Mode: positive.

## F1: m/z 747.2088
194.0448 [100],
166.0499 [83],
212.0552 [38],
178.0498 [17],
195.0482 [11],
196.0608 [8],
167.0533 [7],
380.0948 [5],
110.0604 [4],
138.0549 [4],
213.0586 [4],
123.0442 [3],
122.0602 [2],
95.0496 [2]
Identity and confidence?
Best ion formula, uncertain: C30H39N2O20+. Likely class: Organooxygen compounds. Confidence 0.88. Retention 1.8 min.
Ranked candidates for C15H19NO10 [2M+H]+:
- DIMBOA + O-Hex, COc1ccc2c(c1)OC(OC1OC(CO)C(O)C(O)C1O)C(=O)N2O, p=0.30
- not listed, p=0.70
Assigned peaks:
- m/z 110.0604 C6H8NO+
- m/z 166.0499 C8H8NO3+
- m/z 178.0498 C9H8NO3+
- m/z 194.0448 C9H8NO4+
- m/z 196.0608 C9H10NO4+
- m/z 212.0552 C9H10NO5+

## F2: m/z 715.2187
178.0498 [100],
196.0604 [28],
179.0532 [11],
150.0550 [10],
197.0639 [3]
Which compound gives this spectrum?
Best ion formula, uncertain: C30H39N2O18+. Confidence 0.84. Retention 1.8 min.
Ranked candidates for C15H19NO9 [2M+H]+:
- HMBOA + O-Hex, COc1ccc2c(c1)OC(OC1OC(CO)C(O)C(O)C1O)C(=O)N2, p=0.30
- COc1ccc2c(c1)OC(C1OC(CO)C(O)C(O)C1O)C(=O)N2O, p=0.03
- CON1C(=O)C(OC2OC(CO)C(O)C(O)C2O)Oc2ccccc21, p=0.03
- not listed, p=0.64
Assigned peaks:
- m/z 150.0550 C8H8NO2+
- m/z 178.0498 C9H8NO3+
- m/z 196.0604 C9H10NO4+

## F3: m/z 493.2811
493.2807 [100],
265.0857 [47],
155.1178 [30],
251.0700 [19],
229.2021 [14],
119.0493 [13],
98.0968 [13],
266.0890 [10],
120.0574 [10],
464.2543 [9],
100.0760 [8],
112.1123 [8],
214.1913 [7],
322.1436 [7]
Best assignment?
Tentatively O=C1C2c3cc(ccc3OC2c2ccc(O)cc2)C2CC(O)=NCCCN1CCCCNCCCN2 or a related isomer (C28H36N4O4, [M+H]+). Likely class: 2-arylbenzofuran flavonoids. Confidence 0.52. Retention 1.8 min.
Ranked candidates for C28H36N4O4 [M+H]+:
- O=C1C2c3cc(ccc3OC2c2ccc(O)cc2)C2CC(O)=NCCCN1CCCCNCCCN2, p=0.35
- O=C1CC2NCCCNCCCCN(CCCN1)C(=O)C=Cc1ccc(O)c(c1)Oc1ccc2cc1, p=0.12
- O=C1CC2NCCCNCCCCN(CCCN1)C(=O)C1c3c(cccc32)OC1c1ccc(O)cc1, p=0.11
- O=C1CC2NCCCCNCCCN(CCCN1)C(=O)C1c3cc2ccc3OC1c1ccc(O)cc1, p=0.06
- not listed, p=0.36
Assigned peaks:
- m/z 98.0968 C6H12N+
- m/z 100.0760 C5H10NO+
- m/z 112.1123 C7H14N+
- m/z 119.0493 C8H7O+
- m/z 120.0574 C8H8O+•
- m/z 155.1178 C8H15N2O+
- m/z 214.1913 C11H24N3O+
- m/z 229.2021 C11H25N4O+
- m/z 251.0700 C16H11O3+
- m/z 265.0857 C17H13O3+
- m/z 322.1436 C20H20NO3+
- m/z 464.2543 C27H34N3O4+
- m/z 493.2807 C28H37N4O4+ (precursor)

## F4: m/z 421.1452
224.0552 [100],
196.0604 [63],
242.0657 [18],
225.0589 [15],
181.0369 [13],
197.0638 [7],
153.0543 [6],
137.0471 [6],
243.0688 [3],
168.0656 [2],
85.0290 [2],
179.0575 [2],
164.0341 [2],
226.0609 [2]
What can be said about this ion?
Likely COc1ccc2c(c1OC)OC(OC1OC(CO)C(O)C(O)C1O)C(=O)N2O or a close isomer (C16H21NO11, [M+NH4]+). Likely class: Organooxygen compounds. Confidence 0.72. Retention 1.9 min.
Ranked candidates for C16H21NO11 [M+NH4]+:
- COc1ccc2c(c1OC)OC(OC1OC(CO)C(O)C(O)C1O)C(=O)N2O, p=0.72
- not listed, p=0.28
Assigned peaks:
- m/z 153.0543 C8H9O3+
- m/z 181.0369 C8H7NO4+•
- m/z 196.0604 C9H10NO4+
- m/z 224.0552 C10H10NO5+
- m/z 242.0657 C10H12NO6+

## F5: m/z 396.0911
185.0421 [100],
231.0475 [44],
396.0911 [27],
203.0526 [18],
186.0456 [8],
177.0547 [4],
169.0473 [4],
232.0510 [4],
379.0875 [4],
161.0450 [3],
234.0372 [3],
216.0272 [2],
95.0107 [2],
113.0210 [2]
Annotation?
Likely DIMBOA + O-Hex, COc1ccc2c(c1)OC(OC1OC(CO)C(O)C(O)C1O)C(=O)N2O or a close isomer (C15H19NO10, [M+Na]+). Confidence 0.85. Retention 1.9 min.
Ranked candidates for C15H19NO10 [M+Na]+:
- DIMBOA + O-Hex, COc1ccc2c(c1)OC(OC1OC(CO)C(O)C(O)C1O)C(=O)N2O, p=0.85
- not listed, p=0.15
Assigned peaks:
- m/z 169.0473 C6H10NaO4+
- m/z 177.0547 C10H9O3+
- m/z 185.0421 C6H10NaO5+
- m/z 203.0526 C6H12NaO6+
- m/z 231.0475 C7H12NaO7+
- m/z 396.0911 C15H19NNaO10+ (precursor)

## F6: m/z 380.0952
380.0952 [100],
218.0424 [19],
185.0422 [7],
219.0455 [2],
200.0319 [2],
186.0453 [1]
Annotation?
Likely HMBOA + O-Hex, COc1ccc2c(c1)OC(OC1OC(CO)C(O)C(O)C1O)C(=O)N2 or a close isomer (C15H19NO9, [M+Na]+). Confidence 0.70. Retention 1.9 min.
Ranked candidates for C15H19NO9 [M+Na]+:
- HMBOA + O-Hex, COc1ccc2c(c1)OC(OC1OC(CO)C(O)C(O)C1O)C(=O)N2, p=0.70
- cyclo-dopa 5-O-glucoside, O=C(O)C1Cc2cc(OC3OC(CO)C(O)C(O)C3O)c(O)cc2N1, p=0.08
- O=C1Nc2ccc(CO)cc2OC1OC1OC(CO)C(O)C(O)C1O, p=0.03
- not listed, p=0.19
Assigned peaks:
- m/z 185.0422 C6H10NaO5+
- m/z 200.0319 C9H7NNaO3+
- m/z 218.0424 C9H9NNaO4+
- m/z 380.0952 C15H19NNaO9+ (precursor)

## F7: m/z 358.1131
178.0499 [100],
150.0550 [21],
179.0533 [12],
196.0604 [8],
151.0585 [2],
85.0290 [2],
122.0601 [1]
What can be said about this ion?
Likely HMBOA + O-Hex, COc1ccc2c(c1)OC(OC1OC(CO)C(O)C(O)C1O)C(=O)N2 or a close isomer (C15H19NO9, [M+H]+). Confidence 0.75. Retention 1.9 min.
Ranked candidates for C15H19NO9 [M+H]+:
- HMBOA + O-Hex, COc1ccc2c(c1)OC(OC1OC(CO)C(O)C(O)C1O)C(=O)N2, p=0.75
- COc1ccc2c(c1)OC(C1OC(CO)C(O)C(O)C1O)C(=O)N2O, p=0.03
- not listed, p=0.22
Assigned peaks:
- m/z 150.0550 C8H8NO2+
- m/z 178.0499 C9H8NO3+
- m/z 196.0604 C9H10NO4+

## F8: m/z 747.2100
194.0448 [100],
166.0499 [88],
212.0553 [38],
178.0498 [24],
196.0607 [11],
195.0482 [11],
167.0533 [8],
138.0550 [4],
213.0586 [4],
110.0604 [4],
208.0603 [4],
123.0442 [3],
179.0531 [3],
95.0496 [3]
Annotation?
Best ion formula, uncertain: C30H39N2O20+. Likely class: Organooxygen compounds. Confidence 0.88. Retention 1.9 min.
Ranked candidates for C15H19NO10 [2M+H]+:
- DIMBOA + O-Hex, COc1ccc2c(c1)OC(OC1OC(CO)C(O)C(O)C1O)C(=O)N2O, p=0.30
- not listed, p=0.70
Assigned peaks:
- m/z 138.0550 C7H8NO2+
- m/z 166.0499 C8H8NO3+
- m/z 178.0498 C9H8NO3+
- m/z 194.0448 C9H8NO4+
- m/z 196.0607 C9H10NO4+
- m/z 212.0553 C9H10NO5+

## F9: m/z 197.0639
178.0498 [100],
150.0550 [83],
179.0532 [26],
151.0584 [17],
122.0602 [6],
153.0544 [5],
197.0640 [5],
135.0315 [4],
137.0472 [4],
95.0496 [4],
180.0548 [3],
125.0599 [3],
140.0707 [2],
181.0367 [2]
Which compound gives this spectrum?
Tentatively 2-Hydroxy-7-methoxy-2H-1,4-benzoxazin-3(4H)-one, COc1ccc2c(c1)OC(O)C(=O)N2 (C9H9NO4, [M+H]+). The selected precursor is its M+1 isotope peak. Confidence 0.51. Retention 1.9 min.

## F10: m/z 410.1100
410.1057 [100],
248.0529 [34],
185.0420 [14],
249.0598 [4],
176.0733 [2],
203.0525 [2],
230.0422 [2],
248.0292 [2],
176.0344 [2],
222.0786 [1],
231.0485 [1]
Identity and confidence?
Ranked ion formulas (unconfirmed): C13H27NNaO8P2+, score 0.15. Retention 1.9 min.

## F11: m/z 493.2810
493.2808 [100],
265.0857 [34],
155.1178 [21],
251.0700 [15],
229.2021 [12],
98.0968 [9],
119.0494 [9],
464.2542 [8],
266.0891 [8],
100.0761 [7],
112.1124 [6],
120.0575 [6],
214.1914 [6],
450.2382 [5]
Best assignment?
Tentatively O=C1C2c3cc(ccc3OC2c2ccc(O)cc2)C2CC(O)=NCCCN1CCCCNCCCN2 or a related isomer (C28H36N4O4, [M+H]+). Likely class: 2-arylbenzofuran flavonoids. Confidence 0.52. Retention 1.9 min.
Ranked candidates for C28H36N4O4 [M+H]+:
- O=C1C2c3cc(ccc3OC2c2ccc(O)cc2)C2CC(O)=NCCCN1CCCCNCCCN2, p=0.35
- O=C1CC2NCCCNCCCCN(CCCN1)C(=O)C=Cc1ccc(O)c(c1)Oc1ccc2cc1, p=0.12
- O=C1CC2NCCCNCCCCN(CCCN1)C(=O)C1c3c(cccc32)OC1c1ccc(O)cc1, p=0.11
- O=C1CC2NCCCCNCCCN(CCCN1)C(=O)C1c3cc2ccc3OC1c1ccc(O)cc1, p=0.06
- not listed, p=0.36
Assigned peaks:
- m/z 98.0968 C6H12N+
- m/z 100.0761 C5H10NO+
- m/z 112.1124 C7H14N+
- m/z 119.0494 C8H7O+
- m/z 120.0575 C8H8O+•
- m/z 155.1178 C8H15N2O+
- m/z 214.1914 C11H24N3O+
- m/z 229.2021 C11H25N4O+
- m/z 251.0700 C16H11O3+
- m/z 265.0857 C17H13O3+
- m/z 450.2382 C26H32N3O4+
- m/z 464.2542 C27H34N3O4+
- m/z 493.2808 C28H37N4O4+ (precursor)

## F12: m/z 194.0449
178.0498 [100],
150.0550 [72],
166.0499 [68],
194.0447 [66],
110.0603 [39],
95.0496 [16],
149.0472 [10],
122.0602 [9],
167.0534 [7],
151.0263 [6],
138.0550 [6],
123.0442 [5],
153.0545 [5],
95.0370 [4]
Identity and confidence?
Ion formula C9H8NO4+; adduct and structure open. Confidence 1.00. Retention 1.9 min.
Assigned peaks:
- m/z 95.0496 C6H7O+
- m/z 110.0603 C6H8NO+
- m/z 122.0602 C7H8NO+
- m/z 123.0442 C7H7O2+
- m/z 138.0550 C7H8NO2+
- m/z 150.0550 C8H8NO2+
- m/z 166.0499 C8H8NO3+
- m/z 194.0447 C9H8NO4+ (precursor)

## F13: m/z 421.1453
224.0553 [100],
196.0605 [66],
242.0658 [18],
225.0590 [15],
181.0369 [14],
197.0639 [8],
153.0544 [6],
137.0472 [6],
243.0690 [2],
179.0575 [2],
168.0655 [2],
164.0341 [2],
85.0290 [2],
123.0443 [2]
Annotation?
Likely COc1ccc2c(c1OC)OC(OC1OC(CO)C(O)C(O)C1O)C(=O)N2O or a close isomer (C16H21NO11, [M+NH4]+). Likely class: Organooxygen compounds. Confidence 0.72. Retention 2.0 min.
Ranked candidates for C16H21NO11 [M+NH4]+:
- COc1ccc2c(c1OC)OC(OC1OC(CO)C(O)C(O)C1O)C(=O)N2O, p=0.72
- not listed, p=0.28
Assigned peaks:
- m/z 153.0544 C8H9O3+
- m/z 181.0369 C8H7NO4+•
- m/z 196.0605 C9H10NO4+
- m/z 224.0553 C10H10NO5+
- m/z 242.0658 C10H12NO6+

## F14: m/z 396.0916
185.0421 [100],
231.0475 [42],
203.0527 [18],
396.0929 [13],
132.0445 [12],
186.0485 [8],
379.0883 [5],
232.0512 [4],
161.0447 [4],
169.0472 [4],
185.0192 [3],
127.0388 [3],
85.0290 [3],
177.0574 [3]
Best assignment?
Likely DIMBOA + O-Hex, COc1ccc2c(c1)OC(OC1OC(CO)C(O)C(O)C1O)C(=O)N2O or a close isomer (C15H19NO10, [M+Na]+). Confidence 0.84. Retention 2.0 min.
Ranked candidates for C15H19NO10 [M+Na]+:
- DIMBOA + O-Hex, COc1ccc2c(c1)OC(OC1OC(CO)C(O)C(O)C1O)C(=O)N2O, p=0.84
- not listed, p=0.16
Assigned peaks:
- m/z 132.0445 C8H6NO+
- m/z 161.0447 C6H9O5+
- m/z 185.0421 C6H10NaO5+
- m/z 203.0527 C6H12NaO6+
- m/z 231.0475 C7H12NaO7+
- m/z 396.0929 C15H19NNaO10+ (precursor)

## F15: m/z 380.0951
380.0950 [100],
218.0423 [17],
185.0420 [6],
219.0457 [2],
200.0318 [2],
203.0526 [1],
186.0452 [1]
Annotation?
Likely HMBOA + O-Hex, COc1ccc2c(c1)OC(OC1OC(CO)C(O)C(O)C1O)C(=O)N2 or a close isomer (C15H19NO9, [M+Na]+). Confidence 0.70. Retention 2.0 min.
Ranked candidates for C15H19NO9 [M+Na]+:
- HMBOA + O-Hex, COc1ccc2c(c1)OC(OC1OC(CO)C(O)C(O)C1O)C(=O)N2, p=0.70
- cyclo-dopa 5-O-glucoside, O=C(O)C1Cc2cc(OC3OC(CO)C(O)C(O)C3O)c(O)cc2N1, p=0.08
- O=C1Nc2ccc(CO)cc2OC1OC1OC(CO)C(O)C(O)C1O, p=0.03
- not listed, p=0.19
Assigned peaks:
- m/z 185.0420 C6H10NaO5+
- m/z 200.0318 C9H7NNaO3+
- m/z 218.0423 C9H9NNaO4+
- m/z 380.0950 C15H19NNaO9+ (precursor)

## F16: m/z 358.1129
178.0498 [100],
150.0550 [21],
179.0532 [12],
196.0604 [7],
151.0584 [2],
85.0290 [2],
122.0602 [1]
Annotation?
Likely HMBOA + O-Hex, COc1ccc2c(c1)OC(OC1OC(CO)C(O)C(O)C1O)C(=O)N2 or a close isomer (C15H19NO9, [M+H]+). Confidence 0.75. Retention 2.0 min.
Ranked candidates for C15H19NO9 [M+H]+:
- HMBOA + O-Hex, COc1ccc2c(c1)OC(OC1OC(CO)C(O)C(O)C1O)C(=O)N2, p=0.75
- COc1ccc2c(c1)OC(C1OC(CO)C(O)C(O)C1O)C(=O)N2O, p=0.03
- not listed, p=0.22
Assigned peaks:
- m/z 150.0550 C8H8NO2+
- m/z 178.0498 C9H8NO3+
- m/z 196.0604 C9H10NO4+

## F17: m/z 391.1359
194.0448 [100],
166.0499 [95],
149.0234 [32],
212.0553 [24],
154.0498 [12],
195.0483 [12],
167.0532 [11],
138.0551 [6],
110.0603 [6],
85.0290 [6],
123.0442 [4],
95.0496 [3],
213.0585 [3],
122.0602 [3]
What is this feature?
Likely DIMBOA + O-Hex, COc1ccc2c(c1)OC(OC1OC(CO)C(O)C(O)C1O)C(=O)N2O or a close isomer (C15H19NO10, [M+NH4]+). Likely class: Organooxygen compounds. Confidence 0.90. Retention 2.0 min.
Ranked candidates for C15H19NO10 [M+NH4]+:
- DIMBOA + O-Hex, COc1ccc2c(c1)OC(OC1OC(CO)C(O)C(O)C1O)C(=O)N2O, p=0.90
- not listed, p=0.10
Assigned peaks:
- m/z 85.0290 C4H5O2+
- m/z 110.0603 C6H8NO+
- m/z 123.0442 C7H7O2+
- m/z 138.0551 C7H8NO2+
- m/z 149.0234 C8H5O3+
- m/z 154.0498 C7H8NO3+
- m/z 166.0499 C8H8NO3+
- m/z 194.0448 C9H8NO4+
- m/z 212.0553 C9H10NO5+

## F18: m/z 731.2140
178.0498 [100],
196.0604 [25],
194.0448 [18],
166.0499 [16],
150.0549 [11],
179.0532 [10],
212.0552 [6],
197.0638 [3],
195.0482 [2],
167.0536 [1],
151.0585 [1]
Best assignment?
Ranked ion formulas (unconfirmed): C31H43N2O14S2+, score 0.09. Retention 2.0 min.

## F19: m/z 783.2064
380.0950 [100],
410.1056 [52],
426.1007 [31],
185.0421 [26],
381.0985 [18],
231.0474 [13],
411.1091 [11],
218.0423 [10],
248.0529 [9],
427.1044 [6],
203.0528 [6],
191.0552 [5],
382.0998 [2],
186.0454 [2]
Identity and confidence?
Best ion formula, uncertain: C31H40N2NaO20+. Another ion of the same compound would help confirm this. Confidence 0.71. Retention 2.0 min.
Assigned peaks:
- m/z 185.0421 C6H10NaO5+
- m/z 191.0552 C7H11O6+
- m/z 203.0528 C6H12NaO6+
- m/z 218.0423 C9H9NNaO4+
- m/z 248.0529 C10H11NNaO5+
- m/z 380.0950 C15H19NNaO9+
- m/z 410.1056 C16H21NNaO10+
- m/z 426.1007 C16H21NNaO11+

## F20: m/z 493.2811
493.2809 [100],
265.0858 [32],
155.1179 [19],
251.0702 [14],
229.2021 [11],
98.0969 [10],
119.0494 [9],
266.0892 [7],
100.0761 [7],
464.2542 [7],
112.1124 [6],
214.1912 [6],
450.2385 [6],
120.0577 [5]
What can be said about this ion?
Tentatively O=C1C2c3cc(ccc3OC2c2ccc(O)cc2)C2CC(O)=NCCCN1CCCCNCCCN2 or a related isomer (C28H36N4O4, [M+H]+). Likely class: 2-arylbenzofuran flavonoids. Confidence 0.52. Retention 2.0 min.
Ranked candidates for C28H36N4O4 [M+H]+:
- O=C1C2c3cc(ccc3OC2c2ccc(O)cc2)C2CC(O)=NCCCN1CCCCNCCCN2, p=0.35
- O=C1CC2NCCCNCCCCN(CCCN1)C(=O)C=Cc1ccc(O)c(c1)Oc1ccc2cc1, p=0.12
- O=C1CC2NCCCNCCCCN(CCCN1)C(=O)C1c3c(cccc32)OC1c1ccc(O)cc1, p=0.11
- O=C1CC2NCCCCNCCCN(CCCN1)C(=O)C1c3cc2ccc3OC1c1ccc(O)cc1, p=0.06
- not listed, p=0.36
Assigned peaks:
- m/z 98.0969 C6H12N+
- m/z 100.0761 C5H10NO+
- m/z 112.1124 C7H14N+
- m/z 119.0494 C8H7O+
- m/z 120.0577 C8H8O+•
- m/z 155.1179 C8H15N2O+
- m/z 214.1912 C11H24N3O+
- m/z 229.2021 C11H25N4O+
- m/z 251.0702 C16H11O3+
- m/z 265.0858 C17H13O3+
- m/z 450.2385 C26H32N3O4+
- m/z 464.2542 C27H34N3O4+
- m/z 493.2809 C28H37N4O4+ (precursor)

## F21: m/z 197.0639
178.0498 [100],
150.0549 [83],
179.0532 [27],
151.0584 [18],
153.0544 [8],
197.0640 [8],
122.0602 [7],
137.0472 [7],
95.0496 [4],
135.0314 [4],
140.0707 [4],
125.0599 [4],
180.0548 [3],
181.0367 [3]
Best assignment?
Tentatively 2-Hydroxy-7-methoxy-2H-1,4-benzoxazin-3(4H)-one, COc1ccc2c(c1)OC(O)C(=O)N2 (C9H9NO4, [M+H]+). The selected precursor is its M+1 isotope peak. Confidence 0.51. Retention 2.0 min.

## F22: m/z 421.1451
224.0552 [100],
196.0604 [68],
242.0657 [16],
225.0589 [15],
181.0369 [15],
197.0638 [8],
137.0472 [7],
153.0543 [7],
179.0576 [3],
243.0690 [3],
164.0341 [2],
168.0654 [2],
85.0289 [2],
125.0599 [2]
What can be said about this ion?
Likely COc1ccc2c(c1OC)OC(OC1OC(CO)C(O)C(O)C1O)C(=O)N2O or a close isomer (C16H21NO11, [M+NH4]+). Likely class: Organooxygen compounds. Confidence 0.72. Retention 2.1 min.
Ranked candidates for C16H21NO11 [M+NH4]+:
- COc1ccc2c(c1OC)OC(OC1OC(CO)C(O)C(O)C1O)C(=O)N2O, p=0.72
- not listed, p=0.28
Assigned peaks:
- m/z 153.0543 C8H9O3+
- m/z 181.0369 C8H7NO4+•
- m/z 196.0604 C9H10NO4+
- m/z 224.0552 C10H10NO5+
- m/z 242.0657 C10H12NO6+

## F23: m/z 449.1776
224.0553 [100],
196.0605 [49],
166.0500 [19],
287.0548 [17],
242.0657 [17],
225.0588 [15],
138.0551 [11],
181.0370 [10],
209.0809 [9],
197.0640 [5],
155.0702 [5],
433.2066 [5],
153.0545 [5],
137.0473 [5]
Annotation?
Best ion formula, uncertain: C18H29N2O11+. A better scan would help confirm this. Confidence 0.71. Retention 2.1 min.
Assigned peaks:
- m/z 138.0551 C7H8NO2+
- m/z 153.0545 C8H9O3+
- m/z 155.0702 C8H11O3+
- m/z 166.0500 C8H8NO3+
- m/z 181.0370 C8H7NO4+•
- m/z 196.0605 C9H10NO4+
- m/z 209.0809 C11H13O4+
- m/z 224.0553 C10H10NO5+
- m/z 242.0657 C10H12NO6+
- m/z 287.0548 C15H11O6+

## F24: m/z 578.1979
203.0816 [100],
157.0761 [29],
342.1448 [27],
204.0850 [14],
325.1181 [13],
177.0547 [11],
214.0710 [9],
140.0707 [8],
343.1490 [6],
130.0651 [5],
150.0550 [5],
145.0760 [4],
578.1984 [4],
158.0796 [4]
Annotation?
Fragments with one fitting formula: 157.0761 C10H9N2+. Ranked ion formulas (unconfirmed): C22H38NNaO13P+, score 0.15. Retention 2.1 min.

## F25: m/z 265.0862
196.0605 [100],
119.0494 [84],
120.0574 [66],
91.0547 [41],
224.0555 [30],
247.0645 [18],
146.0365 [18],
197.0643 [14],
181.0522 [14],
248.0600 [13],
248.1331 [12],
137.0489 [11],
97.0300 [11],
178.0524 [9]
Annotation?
Ion formula C17H13O3+; adduct and structure open. A better scan would help confirm this. Retention 2.1 min.

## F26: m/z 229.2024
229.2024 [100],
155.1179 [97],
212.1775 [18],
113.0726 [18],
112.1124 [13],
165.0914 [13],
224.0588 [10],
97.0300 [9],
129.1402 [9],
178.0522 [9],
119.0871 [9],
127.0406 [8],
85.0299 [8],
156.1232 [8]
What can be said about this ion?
Best ion formula, uncertain: C11H25N4O+. Confidence 0.69. Retention 2.1 min.
Ranked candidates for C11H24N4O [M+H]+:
- N-(3-aminopropyl)-N'-(3-isocyanatopropyl)butane-1,4-diamine, NCCCNCCCCNCCCN=C=O, p=0.10
- O=C1NCCCNCCCCNCCCN1 (in silico), p=0.03
- not listed, p=0.87
Assigned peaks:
- m/z 112.1124 C7H14N+
- m/z 155.1179 C8H15N2O+
- m/z 229.2024 C11H25N4O+ (precursor)

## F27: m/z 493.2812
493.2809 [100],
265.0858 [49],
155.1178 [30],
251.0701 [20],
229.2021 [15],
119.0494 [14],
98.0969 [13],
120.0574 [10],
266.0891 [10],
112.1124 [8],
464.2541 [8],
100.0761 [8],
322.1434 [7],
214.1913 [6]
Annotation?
Tentatively O=C1C2c3cc(ccc3OC2c2ccc(O)cc2)C2CC(O)=NCCCN1CCCCNCCCN2 or a related isomer (C28H36N4O4, [M+H]+). Likely class: 2-arylbenzofuran flavonoids. Confidence 0.52. Retention 2.1 min.
Ranked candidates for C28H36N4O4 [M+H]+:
- O=C1C2c3cc(ccc3OC2c2ccc(O)cc2)C2CC(O)=NCCCN1CCCCNCCCN2, p=0.35
- O=C1CC2NCCCNCCCCN(CCCN1)C(=O)C=Cc1ccc(O)c(c1)Oc1ccc2cc1, p=0.12
- O=C1CC2NCCCNCCCCN(CCCN1)C(=O)C1c3c(cccc32)OC1c1ccc(O)cc1, p=0.11
- O=C1CC2NCCCCNCCCN(CCCN1)C(=O)C1c3cc2ccc3OC1c1ccc(O)cc1, p=0.06
- not listed, p=0.36
Assigned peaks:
- m/z 98.0969 C6H12N+
- m/z 100.0761 C5H10NO+
- m/z 112.1124 C7H14N+
- m/z 119.0494 C8H7O+
- m/z 120.0574 C8H8O+•
- m/z 155.1178 C8H15N2O+
- m/z 214.1913 C11H24N3O+
- m/z 229.2021 C11H25N4O+
- m/z 251.0701 C16H11O3+
- m/z 265.0858 C17H13O3+
- m/z 464.2541 C27H34N3O4+
- m/z 493.2809 C28H37N4O4+ (precursor)

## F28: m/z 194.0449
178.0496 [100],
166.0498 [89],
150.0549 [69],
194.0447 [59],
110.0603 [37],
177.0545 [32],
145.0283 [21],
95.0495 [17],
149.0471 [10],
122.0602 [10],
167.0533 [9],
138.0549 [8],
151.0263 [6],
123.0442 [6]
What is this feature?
Ion formula C9H8NO4+; adduct and structure open. Confidence 1.00. Retention 2.1 min.
Assigned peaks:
- m/z 95.0495 C6H7O+
- m/z 110.0603 C6H8NO+
- m/z 122.0602 C7H8NO+
- m/z 123.0442 C7H7O2+
- m/z 138.0549 C7H8NO2+
- m/z 150.0549 C8H8NO2+
- m/z 166.0498 C8H8NO3+
- m/z 194.0447 C9H8NO4+ (precursor)

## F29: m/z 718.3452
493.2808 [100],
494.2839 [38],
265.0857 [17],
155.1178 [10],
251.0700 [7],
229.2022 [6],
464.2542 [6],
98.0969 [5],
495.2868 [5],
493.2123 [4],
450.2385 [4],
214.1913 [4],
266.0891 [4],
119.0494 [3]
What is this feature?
Fragments with one fitting formula: 98.0969 C6H12N+. Retention 2.1 min.

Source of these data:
Species: Zea mays
Acquired on: Q-Exactive
Method: Q-Exactive LC-MS/MS
Health: healthy
Dataset: 3D-Maize I
Tags: Maize, Metabolomics, LC-MS/MS
Repository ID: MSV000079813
